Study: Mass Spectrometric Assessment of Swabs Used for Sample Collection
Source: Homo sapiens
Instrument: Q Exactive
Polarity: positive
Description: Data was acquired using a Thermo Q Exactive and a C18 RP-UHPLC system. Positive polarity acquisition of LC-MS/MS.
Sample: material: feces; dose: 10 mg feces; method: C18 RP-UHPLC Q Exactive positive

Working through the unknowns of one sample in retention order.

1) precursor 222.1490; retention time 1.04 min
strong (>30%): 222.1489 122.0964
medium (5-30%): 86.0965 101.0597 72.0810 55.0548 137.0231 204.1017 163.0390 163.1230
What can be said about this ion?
Best ion formula, uncertain: C13H20NO2+. (p = 0.83)

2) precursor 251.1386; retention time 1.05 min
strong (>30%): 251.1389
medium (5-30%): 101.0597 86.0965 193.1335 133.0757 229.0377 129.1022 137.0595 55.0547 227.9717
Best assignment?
Best ion formula, uncertain: C13H19N2O3+. (p = 0.78)

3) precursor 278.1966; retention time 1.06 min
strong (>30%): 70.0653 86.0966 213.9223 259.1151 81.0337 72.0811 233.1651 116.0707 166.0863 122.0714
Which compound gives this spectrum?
Fragments with one fitting formula: 116.0707 C5H10NO2+, 86.0966 C5H12N+, 72.0811 C4H10N+, 70.0653 C4H8N+. Possible markers: 86.0966 (leucine or isoleucine immonium), 70.0653 (proline immonium).

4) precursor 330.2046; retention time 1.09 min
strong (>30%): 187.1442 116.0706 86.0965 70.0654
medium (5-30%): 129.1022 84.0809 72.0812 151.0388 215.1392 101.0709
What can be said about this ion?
C15H28N3O5+; most likely C15H27N3O5 as [M+H]+. No structure assigned. (p = 0.95).
Structure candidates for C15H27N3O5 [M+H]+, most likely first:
- Thr-Ile-Pro, CCC(C)C(NC(=O)C(N)C(C)O)C(=O)N1CCCC1C(=O)O: 0.18
- Thr-Pro-Ile, CCC(C)C(NC(=O)C1CCCN1C(=O)C(N)C(C)O)C(=O)O: 0.04
- not listed: 0.78

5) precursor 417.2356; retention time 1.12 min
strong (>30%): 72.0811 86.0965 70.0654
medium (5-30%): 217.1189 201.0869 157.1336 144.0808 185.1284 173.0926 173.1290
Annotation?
C18H33N4O7+; most likely C18H32N4O7 as [M+H]+. No structure assigned. (p = 0.88)

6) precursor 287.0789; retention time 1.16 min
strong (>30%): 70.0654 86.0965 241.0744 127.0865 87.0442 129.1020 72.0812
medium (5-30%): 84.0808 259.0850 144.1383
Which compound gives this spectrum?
Neutral losses: CO to 259.0850, CH2O2 to 241.0744. Best ion formula, uncertain: C12H16ClN2O4+. (p = 0.83)

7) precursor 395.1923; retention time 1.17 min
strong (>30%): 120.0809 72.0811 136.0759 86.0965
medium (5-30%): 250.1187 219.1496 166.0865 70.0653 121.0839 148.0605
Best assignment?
C18H27N4O6+; most likely C18H26N4O6 as [M+H]+. No structure assigned. (p = 0.75)

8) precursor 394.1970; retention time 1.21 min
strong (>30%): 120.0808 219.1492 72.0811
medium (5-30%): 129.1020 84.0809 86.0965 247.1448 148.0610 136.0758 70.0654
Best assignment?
C19H28N3O6+; most likely C19H27N3O6 as [M+H]+. No structure assigned. This scan alone may not settle the call. (p = 0.85).
Structure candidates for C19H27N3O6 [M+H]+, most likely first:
- Phe-Val-Glu, CC(C)C(NC(=O)C(N)Cc1ccccc1)C(=O)NC(CCC(=O)O)C(=O)O: 0.19
- Val-Phe-Glu, CC(C)C(N)C(=O)NC(Cc1ccccc1)C(=O)NC(CCC(=O)O)C(=O)O: 0.04
- not listed: 0.77

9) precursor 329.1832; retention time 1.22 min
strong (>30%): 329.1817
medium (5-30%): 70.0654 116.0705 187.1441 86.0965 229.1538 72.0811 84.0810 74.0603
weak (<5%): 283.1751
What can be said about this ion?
Fragments with one fitting formula: 116.0705 C5H10NO2+, 86.0965 C5H12N+, 84.0810 C5H10N+, 74.0603 C3H8NO+, 72.0811 C4H10N+, 70.0654 C4H8N+. Possible markers: 86.0965 (leucine or isoleucine immonium), 84.0810 (lysine or pipecolate immonium), 70.0654 (proline immonium). Formula candidates: C14H25N4O5+ (97% of fragment height).

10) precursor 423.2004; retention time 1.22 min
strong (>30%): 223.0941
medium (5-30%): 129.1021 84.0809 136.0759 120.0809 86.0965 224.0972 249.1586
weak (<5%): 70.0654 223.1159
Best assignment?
Fragments with one fitting formula: 136.0759 C8H10NO+, 120.0809 C8H10N+, 86.0965 C5H12N+, 84.0809 C5H10N+. Possible markers: 84.0809 (lysine or pipecolate immonium).

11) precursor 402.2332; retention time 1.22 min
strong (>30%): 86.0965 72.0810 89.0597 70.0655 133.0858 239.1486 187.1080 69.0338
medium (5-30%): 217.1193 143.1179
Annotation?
Fragments with one fitting formula: 89.0597 C4H9O2+, 86.0965 C5H12N+, 72.0810 C4H10N+, 70.0655 C4H8N+, 69.0338 C4H5O+. Possible markers: 89.0597 (polyethylene glycol unit), 86.0965 (leucine or isoleucine immonium), 70.0655 (proline immonium).

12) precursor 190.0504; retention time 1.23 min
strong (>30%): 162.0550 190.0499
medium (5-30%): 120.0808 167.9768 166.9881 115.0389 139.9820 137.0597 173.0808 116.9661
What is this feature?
Neutral losses: CO to 162.0550. Likely Kynurenic acid, O=C(O)c1cc(=O)c2ccccc2[nH]1 or a close isomer (C10H7NO3, [M+H]+). (p = 0.73).
Structure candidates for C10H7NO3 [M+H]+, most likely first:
- Kynurenic acid, O=C(O)c1cc(=O)c2ccccc2[nH]1: 0.48
- not listed: 0.52

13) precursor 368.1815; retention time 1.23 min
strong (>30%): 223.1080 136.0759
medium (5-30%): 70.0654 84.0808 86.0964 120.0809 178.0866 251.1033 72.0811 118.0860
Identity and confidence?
Tentatively Ser-Tyr-Val, CC(C)C(NC(=O)C(Cc1ccc(O)cc1)NC(=O)C(N)CO)C(=O)O or a related isomer (C17H25N3O6, [M+H]+). (p = 0.66).
Structure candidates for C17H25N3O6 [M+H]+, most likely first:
- Ser-Tyr-Val, CC(C)C(NC(=O)C(Cc1ccc(O)cc1)NC(=O)C(N)CO)C(=O)O: 0.66
- Tyr-Ser-Val, CC(C)C(NC(=O)C(CO)NC(=O)C(N)Cc1ccc(O)cc1)C(=O)O: 0.05
- not listed: 0.29

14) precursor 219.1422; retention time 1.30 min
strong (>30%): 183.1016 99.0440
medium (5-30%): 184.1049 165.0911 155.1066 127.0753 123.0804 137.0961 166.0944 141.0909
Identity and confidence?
C10H20NO4+; most likely C10H16O4 as [M+NH4]+. No structure assigned. What was isolated is the M+1 isotope of that ion. (p = 0.92)

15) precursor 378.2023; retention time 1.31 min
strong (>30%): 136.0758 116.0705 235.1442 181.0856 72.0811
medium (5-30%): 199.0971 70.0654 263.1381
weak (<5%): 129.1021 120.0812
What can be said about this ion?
Tentatively Tyr-Val-Pro, CC(C)C(NC(=O)C(N)Cc1ccc(O)cc1)C(=O)N1CCCC1C(=O)O or a related isomer (C19H27N3O5, [M+H]+). (p = 0.53).
Structure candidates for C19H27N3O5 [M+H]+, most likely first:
- Val-Tyr-Pro, CC(C)C(N)C(=O)NC(Cc1ccc(O)cc1)C(=O)N1CCCC1C(=O)O: 0.30
- Tyr-Val-Pro, CC(C)C(NC(=O)C(N)Cc1ccc(O)cc1)C(=O)N1CCCC1C(=O)O: 0.11
- not listed: 0.59

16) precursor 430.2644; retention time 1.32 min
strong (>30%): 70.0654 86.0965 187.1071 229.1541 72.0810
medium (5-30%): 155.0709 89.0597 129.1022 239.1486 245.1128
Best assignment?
Fragments with one fitting formula: 155.0709 C8H11O3+, 89.0597 C4H9O2+, 86.0965 C5H12N+, 72.0810 C4H10N+, 70.0654 C4H8N+. Possible markers: 89.0597 (polyethylene glycol unit), 86.0965 (leucine or isoleucine immonium), 70.0654 (proline immonium).

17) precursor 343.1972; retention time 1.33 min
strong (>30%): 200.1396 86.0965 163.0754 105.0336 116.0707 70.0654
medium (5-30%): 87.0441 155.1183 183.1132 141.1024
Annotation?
Tentatively Asn-Leu-Pro, CC(C)CC(NC(=O)C(N)CC(N)=O)C(=O)N1CCCC1C(=O)O or a related isomer (C15H26N4O5, [M+H]+). Class: Carboxylic acids and derivatives. (p = 0.52).
Structure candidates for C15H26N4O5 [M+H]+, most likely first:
- Asn-Ile-Pro, CCC(C)C(NC(=O)C(N)CC(N)=O)C(=O)N1CCCC1C(=O)O: 0.27
- Asn-Leu-Pro, CC(C)CC(NC(=O)C(N)CC(N)=O)C(=O)N1CCCC1C(=O)O: 0.09
- not listed: 0.64

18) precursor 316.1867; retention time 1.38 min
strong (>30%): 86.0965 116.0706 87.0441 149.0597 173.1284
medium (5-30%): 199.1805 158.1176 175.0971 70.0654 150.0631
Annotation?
Tentatively Ser-Leu-Pro, CC(C)CC(NC(=O)C(N)CO)C(=O)N1CCCC1C(=O)O or a related isomer (C14H25N3O5, [M+H]+). (p = 0.52).
Structure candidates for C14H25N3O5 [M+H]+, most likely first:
- Ser-Ile-Pro, CCC(C)C(NC(=O)C(N)CO)C(=O)N1CCCC1C(=O)O: 0.17
- Ser-Leu-Pro, CC(C)CC(NC(=O)C(N)CO)C(=O)N1CCCC1C(=O)O: 0.05
- Ile-Ser-Pro, CCC(C)C(N)C(=O)NC(CO)C(=O)N1CCCC1C(=O)O: 0.05
- not listed: 0.73

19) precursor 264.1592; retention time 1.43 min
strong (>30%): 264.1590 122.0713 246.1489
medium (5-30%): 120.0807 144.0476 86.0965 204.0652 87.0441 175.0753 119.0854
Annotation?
Neutral losses: H2O to 246.1489. C15H22NO3+; most likely C15H21NO3 as [M+H]+. No structure assigned.

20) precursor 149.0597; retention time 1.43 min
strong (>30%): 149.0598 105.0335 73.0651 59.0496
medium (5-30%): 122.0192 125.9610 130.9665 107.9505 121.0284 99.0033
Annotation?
Best ion formula, uncertain: C9H9O2+. Possibly formed in the source.

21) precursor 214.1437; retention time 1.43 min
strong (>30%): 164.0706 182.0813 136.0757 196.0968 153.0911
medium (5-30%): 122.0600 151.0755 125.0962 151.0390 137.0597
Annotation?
Best ion formula, uncertain: C11H20NO3+.

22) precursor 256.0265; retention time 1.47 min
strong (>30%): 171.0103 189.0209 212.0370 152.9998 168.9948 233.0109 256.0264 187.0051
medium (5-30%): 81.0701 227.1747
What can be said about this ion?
Likely iron adduct ion: FeC9H14NO4+. (p = 0.75)

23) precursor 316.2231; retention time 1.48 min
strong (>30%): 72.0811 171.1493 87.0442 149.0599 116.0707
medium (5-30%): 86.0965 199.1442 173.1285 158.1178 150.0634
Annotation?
Tentatively CC(C)C(N)C(=O)NC(C(=O)NC(C(=O)O)C(C)C)C(C)C or a related isomer (C15H29N3O4, [M+H]+). (p = 0.67).
Structure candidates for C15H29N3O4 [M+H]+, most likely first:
- CC(C)C(N)C(=O)NC(C(=O)NC(C(=O)O)C(C)C)C(C)C: 0.67
- not listed: 0.33

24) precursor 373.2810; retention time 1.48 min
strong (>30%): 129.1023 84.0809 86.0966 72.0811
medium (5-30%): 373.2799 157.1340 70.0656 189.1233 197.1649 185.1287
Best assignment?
Tentatively Lys-Leu-Ile, CCC(C)C(NC(=O)C(CC(C)C)NC(=O)C(N)CCCCN)C(=O)O or a related isomer (C18H36N4O4, [M+H]+). (p = 0.51)

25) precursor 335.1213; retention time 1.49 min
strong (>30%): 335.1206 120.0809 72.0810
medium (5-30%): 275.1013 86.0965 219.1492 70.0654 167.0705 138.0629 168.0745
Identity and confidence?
Neutral losses: C2H4O2 to 275.1013. Best ion formula, uncertain: C14H20N2NaO6+. Another ion of the same compound would help confirm this. (p = 0.83)

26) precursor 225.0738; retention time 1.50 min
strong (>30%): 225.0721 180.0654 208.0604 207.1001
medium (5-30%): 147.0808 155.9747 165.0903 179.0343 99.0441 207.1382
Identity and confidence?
Best ion formula, uncertain: C9H14NaO5+. The call may need more than this one scan. Some main peaks are unassigned, so the spectrum may be mixed.

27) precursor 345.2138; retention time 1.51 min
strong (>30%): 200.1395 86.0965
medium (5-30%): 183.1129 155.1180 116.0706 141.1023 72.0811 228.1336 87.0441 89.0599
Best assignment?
Tentatively Asn-Ile-Val, CCC(C)C(NC(=O)C(N)CC(N)=O)C(=O)NC(C(=O)O)C(C)C or a related isomer (C15H28N4O5, [M+H]+). (p = 0.52).
Structure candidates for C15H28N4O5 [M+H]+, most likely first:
- Asn-Ile-Val, CCC(C)C(NC(=O)C(N)CC(N)=O)C(=O)NC(C(=O)O)C(C)C: 0.29
- Asn-Leu-Val, CC(C)CC(NC(=O)C(N)CC(N)=O)C(=O)NC(C(=O)O)C(C)C: 0.07
- not listed: 0.64

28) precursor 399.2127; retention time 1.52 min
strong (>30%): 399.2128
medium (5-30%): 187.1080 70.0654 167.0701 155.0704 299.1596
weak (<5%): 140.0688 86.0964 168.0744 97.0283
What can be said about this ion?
Fragments with one fitting formula: 155.0704 C8H11O3+, 86.0964 C5H12N+, 70.0654 C4H8N+. Possible markers: 70.0654 (proline immonium). Formula candidates: C19H31N2O7+ (89% of fragment height).

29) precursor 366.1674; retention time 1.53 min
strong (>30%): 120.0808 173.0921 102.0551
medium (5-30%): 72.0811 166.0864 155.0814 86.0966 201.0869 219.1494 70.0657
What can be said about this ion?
Tentatively Glu-Ala-Phe, CC(NC(=O)C(N)CCC(=O)O)C(=O)NC(Cc1ccccc1)C(=O)O or a related isomer (C17H23N3O6, [M+H]+). (p = 0.53).
Structure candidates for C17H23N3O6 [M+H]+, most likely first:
- Glu-Ala-Phe, CC(NC(=O)C(N)CCC(=O)O)C(=O)NC(Cc1ccccc1)C(=O)O: 0.25
- not listed: 0.75

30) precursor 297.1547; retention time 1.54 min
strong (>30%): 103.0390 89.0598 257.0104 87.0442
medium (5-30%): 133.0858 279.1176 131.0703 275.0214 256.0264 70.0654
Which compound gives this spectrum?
Fragments with one fitting formula: 103.0390 C4H7O3+, 89.0598 C4H9O2+, 87.0442 C4H7O2+, 70.0654 C4H8N+. Possible markers: 89.0598 (polyethylene glycol unit).
